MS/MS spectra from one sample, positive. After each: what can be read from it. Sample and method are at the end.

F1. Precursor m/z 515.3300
[227.2005] 7.91
[347.1406] 10.18 C19H24O4P+
[403.2032] 100.00 C23H32O4P+
[459.2655] 78.03 C27H40O4P+ (loss of C4H8)
[515.3279] 17.86 C31H48O4P+ precursor
C31H48O4P+; most likely C31H47O4P as [M+H]+. No structure assigned. A better scan would help confirm this. RT = 1985 s

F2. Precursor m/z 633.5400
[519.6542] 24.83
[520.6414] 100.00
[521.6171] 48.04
Reads as inorganic or metal-containing ion. RT = 1986 s

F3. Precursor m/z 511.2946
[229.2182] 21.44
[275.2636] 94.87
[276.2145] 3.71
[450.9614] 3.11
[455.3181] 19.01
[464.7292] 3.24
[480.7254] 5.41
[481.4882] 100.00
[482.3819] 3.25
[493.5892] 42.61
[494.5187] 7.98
Tentative composition C29H45NaO4P+. This ion alone may not settle the call. RT = 1987 s

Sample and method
Species: Homo sapiens
MS platform: LTQ Orbitrap Velos
Preparation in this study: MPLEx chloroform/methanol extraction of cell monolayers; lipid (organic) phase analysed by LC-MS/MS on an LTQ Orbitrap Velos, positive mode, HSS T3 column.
Sample: material: primary human airway epithelial cells; method: lipidomics LC-MS/MS positive mode, HSS T3 column, LTQ Orbitrap Velos; time: 24 h; treatment: mock infection
Study: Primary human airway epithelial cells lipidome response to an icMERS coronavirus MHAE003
